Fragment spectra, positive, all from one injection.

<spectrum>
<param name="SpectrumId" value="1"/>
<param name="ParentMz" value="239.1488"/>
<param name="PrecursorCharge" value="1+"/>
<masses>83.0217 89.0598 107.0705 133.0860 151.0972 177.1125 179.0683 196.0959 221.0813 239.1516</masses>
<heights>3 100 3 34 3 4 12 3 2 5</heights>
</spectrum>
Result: [M+H]+ of C10H22O6, probably pentaethylene glycol, OCCOCCOCCOCCOCCO. Likely class: Organooxygen compounds. Confidence 0.88. tR 0.9 min.
Ranked candidates for C10H22O6 [M+H]+: pentaethylene glycol, OCCOCCOCCOCCOCCO (0.88) | other (0.12)
Peak assignments: 239.1516 = C10H23O6+ precursor | 133.0860 = C6H13O3+ | 89.0598 = C4H9O2+

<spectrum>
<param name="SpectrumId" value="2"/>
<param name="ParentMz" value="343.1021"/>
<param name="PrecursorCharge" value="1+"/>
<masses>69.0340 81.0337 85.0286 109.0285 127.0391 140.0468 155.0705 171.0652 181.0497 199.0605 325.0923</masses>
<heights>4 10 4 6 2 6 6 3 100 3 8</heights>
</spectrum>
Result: [M+H-H2O]+ of C15H20O10; a weak lead is COc1cc(C(=O)OCC2OC(O)C(O)C(O)C2O)cc(OC)c1O or something close to it. Likely class: Tannins. Confidence 0.59. tR 2.3 min.
Ranked candidates for C15H20O10 [M+H-H2O]+: COc1cc(C(=O)OCC2OC(O)C(O)C(O)C2O)cc(OC)c1O (0.59) | Benzoic acid + 1O, 2MeO, O-Hex, COc1cc(C(=O)OC2OC(CO)C(O)C(O)C2O)cc(OC)c1O (0.05) | other (0.36)
Peak assignments: 325.0923 = C15H17O8+ | 181.0497 = C9H9O4+ | 155.0705 = C8H11O3+ | 109.0285 = C6H5O2+ | 85.0286 = C4H5O2+ | 81.0337 = C5H5O+ | 69.0340 = C4H5O+

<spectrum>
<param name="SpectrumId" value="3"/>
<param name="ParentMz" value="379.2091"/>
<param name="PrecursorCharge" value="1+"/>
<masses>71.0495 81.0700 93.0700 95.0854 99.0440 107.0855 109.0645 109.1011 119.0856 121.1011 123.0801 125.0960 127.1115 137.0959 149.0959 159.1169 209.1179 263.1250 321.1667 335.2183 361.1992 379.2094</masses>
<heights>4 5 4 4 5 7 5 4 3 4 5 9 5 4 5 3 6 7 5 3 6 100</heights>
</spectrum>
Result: Best ion formula, uncertain: C19H32NaO6+. This scan alone may not settle the call. Confidence 0.86. tR 3.5 min.
Peak assignments: 379.2094 = C19H32NaO6+ precursor | 361.1992 = C19H30NaO5+ | 335.2183 = C18H32NaO4+ | 321.1667 = C16H26NaO5+ | 263.1250 = C13H20NaO4+ | 209.1179 = C12H17O3+ | 159.1169 = C12H15+ | 149.0959 = C10H13O+ | 137.0959 = C9H13O+ | 127.1115 = C8H15O+ | 125.0960 = C8H13O+ | 123.0801 = C8H11O+ | 121.1011 = C9H13+ | 119.0856 = C9H11+ | 109.1011 = C8H13+ | 109.0645 = C7H9O+ | 107.0855 = C8H11+ | 99.0440 = C5H7O2+ | 95.0854 = C7H11+ | 93.0700 = C7H9+ | 81.0700 = C6H9+ | 71.0495 = C4H7O+

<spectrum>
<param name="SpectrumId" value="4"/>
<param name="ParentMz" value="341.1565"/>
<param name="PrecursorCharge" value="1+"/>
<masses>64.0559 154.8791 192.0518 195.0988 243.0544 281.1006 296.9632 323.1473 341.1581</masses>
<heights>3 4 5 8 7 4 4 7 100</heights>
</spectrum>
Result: Best ion formula, uncertain: C15H26NaO7+. tR 1.1 min.

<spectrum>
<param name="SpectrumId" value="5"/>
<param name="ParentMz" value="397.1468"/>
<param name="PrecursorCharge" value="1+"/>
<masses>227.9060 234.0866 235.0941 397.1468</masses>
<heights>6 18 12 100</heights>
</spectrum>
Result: C17H26NaO9+; most likely C17H26O9 as [M+Na]+. No structure assigned. Confidence 0.71. tR 1.9 min.
Ranked candidates for C17H26O9 [M+Na]+: Dihydrosyringin, COc1cc(CCCO)cc(OC)c1OC1OC(CO)C(O)C(O)C1O (0.37) | CCC(O)c1cc(OC)c(OC2OC(CO)C(O)C(O)C2O)c(OC)c1 (0.14) | COc1cc(CCCO)cc(CO)c1OC1OC(CO)C(O)C(O)C1O (0.05) | other (0.44)
Peak assignments: 397.1468 = C17H26NaO9+ precursor | 235.0941 = C11H16NaO4+ | 234.0866 = C11H15NaO4+•

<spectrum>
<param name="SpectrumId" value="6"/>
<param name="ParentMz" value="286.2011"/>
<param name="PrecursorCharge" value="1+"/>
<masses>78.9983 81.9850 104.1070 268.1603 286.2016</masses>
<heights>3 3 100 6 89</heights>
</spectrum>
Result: Best ion formula, uncertain: C15H28NO4+. Confidence 0.89. tR 1.7 min.
Peak assignments: 286.2016 = C15H28NO4+ precursor | 104.1070 = C5H14NO+

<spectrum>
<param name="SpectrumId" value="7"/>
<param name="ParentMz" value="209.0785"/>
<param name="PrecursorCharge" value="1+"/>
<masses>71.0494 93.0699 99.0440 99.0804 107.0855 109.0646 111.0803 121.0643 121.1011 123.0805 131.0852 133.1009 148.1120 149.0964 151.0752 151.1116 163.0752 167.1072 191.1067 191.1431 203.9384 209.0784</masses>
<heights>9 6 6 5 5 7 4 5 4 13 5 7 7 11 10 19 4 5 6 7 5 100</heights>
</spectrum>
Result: Best ion formula, uncertain: C9H14NaO4+. Confidence 0.56. tR 0.9 min.
Peak assignments: 209.0784 = C9H14NaO4+ precursor | 151.0752 = C9H11O2+ | 123.0805 = C8H11O+ | 121.0643 = C8H9O+ | 111.0803 = C7H11O+ | 109.0646 = C7H9O+ | 107.0855 = C8H11+ | 99.0804 = C6H11O+ | 99.0440 = C5H7O2+ | 93.0699 = C7H9+ | 71.0494 = C4H7O+

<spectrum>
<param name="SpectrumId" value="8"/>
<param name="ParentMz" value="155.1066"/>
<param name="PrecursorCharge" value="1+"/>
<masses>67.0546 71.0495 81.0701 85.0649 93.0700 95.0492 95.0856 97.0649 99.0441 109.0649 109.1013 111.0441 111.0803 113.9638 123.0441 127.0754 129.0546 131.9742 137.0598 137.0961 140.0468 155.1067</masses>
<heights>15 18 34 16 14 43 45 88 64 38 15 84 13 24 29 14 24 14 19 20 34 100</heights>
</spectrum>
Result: C9H15O2+; most likely C9H14O2 as [M+H]+. No structure assigned. Confidence 0.84. tR 1.0 min.
Peak assignments: 155.1067 = C9H15O2+ precursor | 137.0961 = C9H13O+ | 127.0754 = C7H11O2+ | 111.0803 = C7H11O+ | 111.0441 = C6H7O2+ | 109.1013 = C8H13+ | 109.0649 = C7H9O+ | 99.0441 = C5H7O2+ | 97.0649 = C6H9O+ | 95.0856 = C7H11+ | 95.0492 = C6H7O+ | 93.0700 = C7H9+ | 85.0649 = C5H9O+ | 81.0701 = C6H9+ | 71.0495 = C4H7O+ | 67.0546 = C5H7+

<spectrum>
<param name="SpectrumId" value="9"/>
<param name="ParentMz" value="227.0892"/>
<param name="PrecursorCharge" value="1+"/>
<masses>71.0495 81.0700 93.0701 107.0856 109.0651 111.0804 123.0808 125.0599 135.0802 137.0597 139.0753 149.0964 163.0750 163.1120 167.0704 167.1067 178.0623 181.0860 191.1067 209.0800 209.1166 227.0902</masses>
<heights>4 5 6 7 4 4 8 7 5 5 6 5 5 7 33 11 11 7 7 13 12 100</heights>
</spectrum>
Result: Best ion formula, uncertain: C9H16NaO5+. This spectrum alone may not be enough to confirm it. Confidence 0.73. tR 1.9 min.
Peak assignments: 227.0902 = C9H16NaO5+ precursor | 167.0704 = C9H11O3+ | 139.0753 = C8H11O2+ | 137.0597 = C8H9O2+ | 135.0802 = C9H11O+ | 125.0599 = C7H9O2+ | 123.0808 = C8H11O+ | 111.0804 = C7H11O+ | 109.0651 = C7H9O+ | 107.0856 = C8H11+ | 93.0701 = C7H9+ | 81.0700 = C6H9+ | 71.0495 = C4H7O+

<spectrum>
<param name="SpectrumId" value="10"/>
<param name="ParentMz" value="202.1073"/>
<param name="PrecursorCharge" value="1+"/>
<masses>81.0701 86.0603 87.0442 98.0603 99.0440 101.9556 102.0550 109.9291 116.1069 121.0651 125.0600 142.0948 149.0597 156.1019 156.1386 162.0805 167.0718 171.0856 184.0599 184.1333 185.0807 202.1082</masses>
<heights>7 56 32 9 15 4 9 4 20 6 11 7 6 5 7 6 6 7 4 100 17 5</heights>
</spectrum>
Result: Best ion formula, uncertain: C9H16NO4+. Likely class: Carboxylic acids and derivatives. Confidence 0.83. tR 0.8 min.
Peak assignments: 202.1082 = C9H16NO4+ precursor | 185.0807 = C9H13O4+ | 156.1019 = C8H14NO2+ | 149.0597 = C9H9O2+ | 125.0600 = C7H9O2+ | 121.0651 = C8H9O+ | 116.1069 = C6H14NO+ | 102.0550 = C4H8NO2+ | 99.0440 = C5H7O2+ | 98.0603 = C5H8NO+ | 87.0442 = C4H7O2+ | 86.0603 = C4H8NO+ | 81.0701 = C6H9+

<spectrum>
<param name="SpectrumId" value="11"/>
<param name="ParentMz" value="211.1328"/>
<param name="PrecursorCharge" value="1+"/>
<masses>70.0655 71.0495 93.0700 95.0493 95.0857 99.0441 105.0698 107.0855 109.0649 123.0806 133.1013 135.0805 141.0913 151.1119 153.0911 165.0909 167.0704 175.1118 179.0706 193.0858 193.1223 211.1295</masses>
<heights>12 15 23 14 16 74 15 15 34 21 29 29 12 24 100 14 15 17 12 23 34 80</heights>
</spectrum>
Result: Mass differences fit H2O to 193.1223, 2 H2O to 175.1118, C2H6O to 165.0909, C2H4O2 to 151.1119. Fragments with one fitting formula: 151.1119 C10H15O+, 141.0913 C8H13O2+, 135.0805 C9H11O+, 133.1013 C10H13+, 123.0806 C8H11O+, 109.0649 C7H9O+, 107.0855 C8H11+, 105.0698 C8H9+, 99.0441 C5H7O2+, 95.0857 C7H11+, 95.0493 C6H7O+, 93.0700 C7H9+, 71.0495 C4H7O+. Formula: undetermined. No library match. tR 2.4 min.

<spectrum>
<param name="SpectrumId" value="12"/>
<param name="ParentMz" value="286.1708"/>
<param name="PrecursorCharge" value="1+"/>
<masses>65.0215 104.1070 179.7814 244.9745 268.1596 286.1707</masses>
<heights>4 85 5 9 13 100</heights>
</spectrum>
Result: Mass differences fit H2O to 268.1596. Formula: undetermined. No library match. tR 1.6 min.

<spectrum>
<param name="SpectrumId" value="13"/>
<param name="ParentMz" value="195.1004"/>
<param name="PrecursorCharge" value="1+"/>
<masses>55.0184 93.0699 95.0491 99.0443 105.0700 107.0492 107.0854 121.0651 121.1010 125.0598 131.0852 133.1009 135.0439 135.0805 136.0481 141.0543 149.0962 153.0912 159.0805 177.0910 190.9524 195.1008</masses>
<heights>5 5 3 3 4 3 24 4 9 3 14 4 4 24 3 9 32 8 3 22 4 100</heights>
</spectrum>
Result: C11H15O3+; most likely C11H14O3 as [M+H]+. No structure assigned. Confidence 0.86. tR 1.2 min.
Ranked candidates for C11H14O3 [M+H]+: Galiellalactone, CC1C=C2C(=O)OC3CCC(C1)C23O (0.18) | Dehydrololiolide, (R)-, CC1(C)CC(=O)CC2(C)OC(=O)C=C12 (0.06) | 4a,5-dimethyl-4,5,6,7-tetrahydroisochromene-1,3-dione, CC1CCC=C2C(=O)OC(=O)CC21C (0.04) | 8-methyl-2-oxatricyclo[6.3.0.01,5]undecane-3,9-dione, CC12CCC3CC(=O)OC31CCC2=O (0.03) | other (0.69)
Peak assignments: 195.1008 = C11H15O3+ precursor | 177.0910 = C11H13O2+ | 159.0805 = C11H11O+ | 153.0912 = C9H13O2+ | 149.0962 = C10H13O+ | 141.0543 = C7H9O3+ | 135.0805 = C9H11O+ | 135.0439 = C8H7O2+ | 133.1009 = C10H13+ | 131.0852 = C10H11+ | 125.0598 = C7H9O2+ | 121.1010 = C9H13+ | 121.0651 = C8H9O+ | 107.0854 = C8H11+ | 107.0492 = C7H7O+ | 105.0700 = C8H9+ | 99.0443 = C5H7O2+ | 95.0491 = C6H7O+ | 93.0699 = C7H9+ | 55.0184 = C3H3O+

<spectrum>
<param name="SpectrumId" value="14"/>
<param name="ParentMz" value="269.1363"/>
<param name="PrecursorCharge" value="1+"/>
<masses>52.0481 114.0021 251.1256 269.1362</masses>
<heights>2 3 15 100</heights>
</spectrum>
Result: Best ion formula, uncertain: C12H22NaO5+. This scan alone may not settle the call. Confidence 0.87. tR 1.5 min.
Peak assignments: 269.1362 = C12H22NaO5+ precursor | 251.1256 = C12H20NaO4+

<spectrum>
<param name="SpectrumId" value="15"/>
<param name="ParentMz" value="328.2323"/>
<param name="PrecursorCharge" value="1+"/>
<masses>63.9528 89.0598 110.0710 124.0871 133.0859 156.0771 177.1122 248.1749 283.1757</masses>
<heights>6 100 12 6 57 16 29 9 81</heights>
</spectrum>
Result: Tentatively CCOCCOCCOCCOCCOCCOCCO (C14H30O7, [M+NH4]+). Likely class: Organooxygen compounds. Confidence 0.61. tR 1.2 min.
Ranked candidates for C14H30O7 [M+NH4]+: CCOCCOCCOCCOCCOCCOCCO (0.61) | other (0.39)
Peak assignments: 283.1757 = C12H27O7+ | 177.1122 = C8H17O4+ | 133.0859 = C6H13O3+ | 89.0598 = C4H9O2+

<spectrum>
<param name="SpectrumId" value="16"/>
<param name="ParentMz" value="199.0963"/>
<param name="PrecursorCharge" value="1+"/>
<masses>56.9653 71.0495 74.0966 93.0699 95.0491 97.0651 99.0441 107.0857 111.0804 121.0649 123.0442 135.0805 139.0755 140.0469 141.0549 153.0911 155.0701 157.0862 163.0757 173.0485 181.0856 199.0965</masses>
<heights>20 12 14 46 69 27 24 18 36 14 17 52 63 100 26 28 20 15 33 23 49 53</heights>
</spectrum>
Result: C10H15O4+; most likely C10H14O4 as [M+H]+. No structure assigned. This scan alone may not settle the call. Confidence 0.81. tR 1.6 min.
Peak assignments: 199.0965 = C10H15O4+ precursor | 181.0856 = C10H13O3+ | 163.0757 = C10H11O2+ | 157.0862 = C8H13O3+ | 155.0701 = C8H11O3+ | 153.0911 = C9H13O2+ | 141.0549 = C7H9O3+ | 140.0469 = C7H8O3+• | 139.0755 = C8H11O2+ | 135.0805 = C9H11O+ | 123.0442 = C7H7O2+ | 121.0649 = C8H9O+ | 111.0804 = C7H11O+ | 107.0857 = C8H11+ | 99.0441 = C5H7O2+ | 97.0651 = C6H9O+ | 95.0491 = C6H7O+ | 93.0699 = C7H9+ | 71.0495 = C4H7O+

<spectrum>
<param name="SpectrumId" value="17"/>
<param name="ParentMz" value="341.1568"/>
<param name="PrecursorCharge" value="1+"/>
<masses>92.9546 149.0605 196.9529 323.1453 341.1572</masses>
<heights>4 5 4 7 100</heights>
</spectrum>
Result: Best ion formula, uncertain: C15H26NaO7+. This scan alone may not settle the call. Confidence 0.80. tR 1.6 min.
Peak assignments: 341.1572 = C15H26NaO7+ precursor | 323.1453 = C15H24NaO6+ | 149.0605 = C9H9O2+

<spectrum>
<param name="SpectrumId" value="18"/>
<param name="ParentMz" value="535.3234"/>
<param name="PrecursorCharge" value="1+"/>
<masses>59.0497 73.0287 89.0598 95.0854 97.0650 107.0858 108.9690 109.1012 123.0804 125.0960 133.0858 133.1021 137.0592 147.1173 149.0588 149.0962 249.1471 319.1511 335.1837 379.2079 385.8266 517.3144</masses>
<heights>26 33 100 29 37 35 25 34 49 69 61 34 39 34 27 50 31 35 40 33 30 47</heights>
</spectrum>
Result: Mass differences fit H2O to 517.3144. Tentative formulas, best first: C28H48NaO8+, score 0.65. The first would be C28H48O8 as [M+Na]+. Under C28H48NaO8+: fragments: 517.3144 C28H46NaO7+, 379.2079 C19H32NaO6+, 335.1837 C17H28NaO5+, 319.1511 C16H24NaO5+, 249.1471 C13H22NaO3+, 149.0962 C10H13O+, 149.0588 C9H9O2+, 147.1173 C11H15+, 137.0592 C8H9O2+, 133.1021 C10H13+, 125.0960 C8H13O+, 123.0804 C8H11O+, 109.1012 C8H13+, 107.0858 C8H11+, 97.0650 C6H9O+, 95.0854 C7H11+, 73.0287 C3H5O2+, 59.0497 C3H7O+. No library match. tR 3.8 min.

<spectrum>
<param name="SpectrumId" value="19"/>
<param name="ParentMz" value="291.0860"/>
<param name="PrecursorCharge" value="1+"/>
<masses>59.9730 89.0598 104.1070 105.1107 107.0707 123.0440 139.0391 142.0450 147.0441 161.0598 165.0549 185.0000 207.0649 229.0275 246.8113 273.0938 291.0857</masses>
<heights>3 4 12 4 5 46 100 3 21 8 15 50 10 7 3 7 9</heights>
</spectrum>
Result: [M+H]+ of C15H14O6, probably epicatechin, Oc1cc(O)c2c(c1)OC(c1ccc(O)c(O)c1)C(O)C2. Likely class: Flavonoids. Confidence 0.80. tR 0.7 min.
Ranked candidates for C15H14O6 [M+H]+: epicatechin, Oc1cc(O)c2c(c1)OC(c1ccc(O)c(O)c1)C(O)C2 (0.80) | other (0.20)
Peak assignments: 291.0857 = C15H15O6+ precursor | 207.0649 = C11H11O4+ | 165.0549 = C9H9O3+ | 161.0598 = C10H9O2+ | 147.0441 = C9H7O2+ | 139.0391 = C7H7O3+ | 123.0440 = C7H7O2+

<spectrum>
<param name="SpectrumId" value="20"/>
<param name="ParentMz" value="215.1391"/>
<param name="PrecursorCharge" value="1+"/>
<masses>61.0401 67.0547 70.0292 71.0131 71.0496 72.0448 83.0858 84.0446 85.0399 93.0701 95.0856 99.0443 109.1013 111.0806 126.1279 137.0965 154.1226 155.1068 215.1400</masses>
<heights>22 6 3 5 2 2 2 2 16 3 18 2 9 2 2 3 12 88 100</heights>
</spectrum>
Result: Tentatively Dethiobiotin, CC1NC(=O)NC1CCCCCC(=O)O (C10H18N2O3, [M+H]+). Confidence 0.59. tR 2.1 min.
Ranked candidates for C10H18N2O3 [M+H]+: Dethiobiotin, CC1NC(=O)NC1CCCCCC(=O)O (0.59) | other (0.41)
Peak assignments: 215.1400 = C10H19N2O3+ precursor | 155.1068 = C9H15O2+ | 154.1226 = C9H16NO+ | 109.1013 = C8H13+ | 95.0856 = C7H11+ | 85.0399 = C3H5N2O+ | 71.0131 = C3H3O2+ | 67.0547 = C5H7+

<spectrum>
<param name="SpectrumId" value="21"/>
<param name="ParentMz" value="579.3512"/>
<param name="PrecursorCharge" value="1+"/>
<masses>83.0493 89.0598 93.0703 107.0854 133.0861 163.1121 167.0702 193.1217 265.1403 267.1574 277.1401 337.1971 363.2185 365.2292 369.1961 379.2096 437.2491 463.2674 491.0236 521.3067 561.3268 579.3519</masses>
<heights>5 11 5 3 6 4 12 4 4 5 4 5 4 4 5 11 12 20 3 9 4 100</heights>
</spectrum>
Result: Fragments with one fitting formula: 163.1121 C11H15O+, 133.0861 C6H13O3+, 107.0854 C8H11+, 93.0703 C7H9+, 89.0598 C4H9O2+, 83.0493 C5H7O+. Often a marker: 133.0861 (polyethylene glycol unit), 89.0598 (polyethylene glycol unit); isomers are possible. Formula: undetermined. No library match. tR 3.8 min.

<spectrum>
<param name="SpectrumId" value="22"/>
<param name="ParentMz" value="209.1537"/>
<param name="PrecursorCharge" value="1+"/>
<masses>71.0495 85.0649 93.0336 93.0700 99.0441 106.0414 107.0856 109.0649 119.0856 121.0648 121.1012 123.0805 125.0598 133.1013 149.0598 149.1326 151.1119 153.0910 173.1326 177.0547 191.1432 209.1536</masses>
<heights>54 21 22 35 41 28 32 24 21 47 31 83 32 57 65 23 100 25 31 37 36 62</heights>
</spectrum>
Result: C13H21O2+; most likely C13H20O2 as [M+H]+. No structure assigned. Confidence 0.77. tR 3.2 min.
Ranked candidates for C13H20O2 [M+H]+: CC(=O)C=CC12OC1(C)CCCC2(C)C (0.08) | 3,5,5-trimethyl-4-(3-oxobutyl)cyclohex-2-en-1-one, CC(=O)CCC1C(C)=CC(=O)CC1(C)C (0.08) | other (0.84)
Peak assignments: 209.1536 = C13H21O2+ precursor | 191.1432 = C13H19O+ | 173.1326 = C13H17+ | 153.0910 = C9H13O2+ | 151.1119 = C10H15O+ | 149.1326 = C11H17+ | 133.1013 = C10H13+ | 125.0598 = C7H9O2+ | 123.0805 = C8H11O+ | 121.1012 = C9H13+ | 121.0648 = C8H9O+ | 119.0856 = C9H11+ | 109.0649 = C7H9O+ | 107.0856 = C8H11+ | 106.0414 = C7H6O+• | 99.0441 = C5H7O2+ | 93.0700 = C7H9+ | 93.0336 = C6H5O+ | 85.0649 = C5H9O+ | 71.0495 = C4H7O+

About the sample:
Organism: Homo sapiens
Mass spectrometer: Q Exactive
Clinical group: Staphylococcus aureus device infection
Treatment: bacteriophage therapy with antibiotics
Time: day 6
Extract: ethanol-water (1:1)
Method: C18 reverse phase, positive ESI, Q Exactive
Material: skin swab
Study: Bacteriophage
Accession: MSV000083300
